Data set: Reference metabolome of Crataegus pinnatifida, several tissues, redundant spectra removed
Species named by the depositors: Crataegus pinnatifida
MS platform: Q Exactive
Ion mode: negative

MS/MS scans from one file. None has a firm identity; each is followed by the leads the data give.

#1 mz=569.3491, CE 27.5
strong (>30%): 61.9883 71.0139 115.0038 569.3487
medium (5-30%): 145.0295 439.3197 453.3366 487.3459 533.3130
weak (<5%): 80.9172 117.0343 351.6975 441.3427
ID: By mass alone: 115.0038 C4H3O4-, 71.0139 C3H3O2-.

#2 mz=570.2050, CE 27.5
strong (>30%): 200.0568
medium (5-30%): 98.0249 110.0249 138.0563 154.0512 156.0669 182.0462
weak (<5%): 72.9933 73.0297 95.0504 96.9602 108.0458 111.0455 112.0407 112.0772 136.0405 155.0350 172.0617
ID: Candidate ion formulas, none certain: C22H36NO16- (score 0.57, explains 95%). Assuming C22H36NO16-: fragments: 200.0568 C8H10NO5-, 182.0462 C8H8NO4-, 156.0669 C7H10NO3-, 154.0512 C7H8NO3-, 138.0563 C7H8NO2-, 110.0249 C5H4NO2-, 98.0249 C4H4NO2-.

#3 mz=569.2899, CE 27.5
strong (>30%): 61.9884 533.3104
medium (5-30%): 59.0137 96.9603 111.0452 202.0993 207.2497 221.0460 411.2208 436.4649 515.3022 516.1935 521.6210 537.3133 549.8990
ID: By mass alone: 111.0452 C6H7O2-, 59.0137 C2H3O2-.

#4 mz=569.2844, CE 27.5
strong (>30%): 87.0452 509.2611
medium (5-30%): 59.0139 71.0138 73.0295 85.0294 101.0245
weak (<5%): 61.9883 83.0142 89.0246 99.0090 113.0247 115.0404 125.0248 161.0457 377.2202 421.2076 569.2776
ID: By mass alone: 101.0245 C4H5O3-, 87.0452 C4H7O2-, 85.0294 C4H5O2-, 73.0295 C3H5O2-, 71.0138 C3H3O2-, 59.0139 C2H3O2-. Candidate ion formulas, none certain: C26H41N4O10- (score 0.10, explains 100%).

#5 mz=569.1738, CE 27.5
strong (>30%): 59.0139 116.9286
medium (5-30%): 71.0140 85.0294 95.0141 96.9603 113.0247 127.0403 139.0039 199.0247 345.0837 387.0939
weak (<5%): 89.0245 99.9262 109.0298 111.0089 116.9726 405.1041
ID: Tentative composition C22H33O17-. Much of the strong signal is not assigned to this ion.

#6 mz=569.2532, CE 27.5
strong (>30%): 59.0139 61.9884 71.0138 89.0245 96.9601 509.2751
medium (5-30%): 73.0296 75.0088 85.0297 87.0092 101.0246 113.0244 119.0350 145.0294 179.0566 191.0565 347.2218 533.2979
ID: By mass alone: 119.0350 C4H7O4-, 113.0244 C5H5O3-, 101.0246 C4H5O3-, 89.0245 C3H5O3-, 87.0092 C3H3O3-, 85.0297 C4H5O2-, 75.0088 C2H3O3-, 73.0296 C3H5O2-, 71.0138 C3H3O2-, 59.0139 C2H3O2-. Candidate ion formulas, none certain: C27H41N2O9S- (score 0.49, explains 91%).

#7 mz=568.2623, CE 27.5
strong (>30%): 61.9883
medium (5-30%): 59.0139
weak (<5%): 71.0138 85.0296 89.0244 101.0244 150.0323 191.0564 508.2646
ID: By mass alone: 59.0139 C2H3O2-. Candidate ion formulas, none certain: C24H42NO14- (score 0.27, explains 95%).

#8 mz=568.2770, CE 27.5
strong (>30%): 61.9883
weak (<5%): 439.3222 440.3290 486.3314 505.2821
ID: Candidate ion formulas, none certain: C28H42NO11- (score 0.32, explains 75%).

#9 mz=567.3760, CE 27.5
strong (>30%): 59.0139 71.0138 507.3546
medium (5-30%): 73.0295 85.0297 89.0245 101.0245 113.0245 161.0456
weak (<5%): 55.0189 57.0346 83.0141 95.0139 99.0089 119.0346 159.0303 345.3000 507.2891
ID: Tentative composition C28H55O11-. (p = 0.82).
Peak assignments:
  507.3546 C26H51O9- (loss of C2H4O2)
  161.0456 C6H9O5-
  113.0245 C5H5O3-
  101.0245 C4H5O3-
  89.0245 C3H5O3-
  85.0297 C4H5O2-
  83.0141 C4H3O2-
  73.0295 C3H5O2-
  71.0138 C3H3O2-
  59.0139 C2H3O2-
  57.0346 C3H5O-
  55.0189 C3H3O-

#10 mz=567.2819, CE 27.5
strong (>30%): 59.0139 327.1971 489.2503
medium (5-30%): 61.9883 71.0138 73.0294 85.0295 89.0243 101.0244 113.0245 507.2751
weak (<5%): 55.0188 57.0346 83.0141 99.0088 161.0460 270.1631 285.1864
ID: Tentative composition C29H43O11-. (p = 0.57).
Peak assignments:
  489.2503 C27H37O8- (loss of C2H6O3)
  327.1971 C21H27O3-
  285.1864 C19H25O2-
  161.0460 C6H9O5-
  113.0245 C5H5O3-
  101.0244 C4H5O3-
  89.0243 C3H5O3-
  85.0295 C4H5O2-
  73.0294 C3H5O2-
  71.0138 C3H3O2-
  59.0139 C2H3O2-

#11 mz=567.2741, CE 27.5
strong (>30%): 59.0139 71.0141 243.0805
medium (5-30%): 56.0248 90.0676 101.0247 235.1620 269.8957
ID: By mass alone: 101.0247 C4H5O3-, 71.0141 C3H3O2-, 59.0139 C2H3O2-.

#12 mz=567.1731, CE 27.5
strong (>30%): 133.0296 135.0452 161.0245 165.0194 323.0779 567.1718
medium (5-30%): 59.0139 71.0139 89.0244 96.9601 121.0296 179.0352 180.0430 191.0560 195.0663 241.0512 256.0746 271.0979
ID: Tentative composition C26H31O14-. (p = 0.59).
Peak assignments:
  567.1718 C26H31O14- precursor
  323.0779 C15H15O8-
  271.0979 C16H15O4-
  256.0746 C15H12O4-•
  241.0512 C14H9O4-
  195.0663 C10H11O4-
  191.0560 C7H11O6-
  180.0430 C9H8O4-•
  179.0352 C9H7O4-
  165.0194 C8H5O4-
  161.0245 C9H5O3-
  135.0452 C8H7O2-
  133.0296 C8H5O2-
  121.0296 C7H5O2-
  89.0244 C3H5O3-
  71.0139 C3H3O2-
  59.0139 C2H3O2-

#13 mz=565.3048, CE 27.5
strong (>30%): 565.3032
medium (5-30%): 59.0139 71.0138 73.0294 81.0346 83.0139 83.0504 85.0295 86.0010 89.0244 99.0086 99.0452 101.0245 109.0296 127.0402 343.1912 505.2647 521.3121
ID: By mass alone: 127.0402 C6H7O3-, 109.0296 C6H5O2-, 101.0245 C4H5O3-, 99.0452 C5H7O2-, 99.0086 C4H3O3-, 89.0244 C3H5O3-, 85.0295 C4H5O2-, 83.0504 C5H7O-, 83.0139 C4H3O2-, 81.0346 C5H5O-, 73.0294 C3H5O2-, 71.0138 C3H3O2-, 59.0139 C2H3O2-.

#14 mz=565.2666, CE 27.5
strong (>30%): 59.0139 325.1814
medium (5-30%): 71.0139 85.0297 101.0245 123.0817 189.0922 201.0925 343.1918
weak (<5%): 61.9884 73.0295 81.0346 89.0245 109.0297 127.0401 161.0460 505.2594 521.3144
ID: Ion C29H41O11-, likely [M+CH3COO]- of C27H38O9; structure open. (p = 0.71).
Peak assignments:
  343.1918 C21H27O4-
  325.1814 C21H25O3-
  201.0925 C13H13O2-
  189.0922 C12H13O2-
  161.0460 C6H9O5-
  127.0401 C6H7O3-
  123.0817 C8H11O-
  101.0245 C4H5O3-
  85.0297 C4H5O2-
  81.0346 C5H5O-
  71.0139 C3H3O2-
  59.0139 C2H3O2-

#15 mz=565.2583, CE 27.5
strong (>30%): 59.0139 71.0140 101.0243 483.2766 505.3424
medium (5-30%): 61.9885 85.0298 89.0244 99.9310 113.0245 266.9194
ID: Tentative composition C30H42ClO8-. (p = 0.39).
Peak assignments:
  483.2766 C29H39O6- (loss of CH3ClO2)
  113.0245 C5H5O3-
  101.0243 C4H5O3-
  89.0244 C3H5O3-
  85.0298 C4H5O2-
  71.0140 C3H3O2-
  59.0139 C2H3O2-
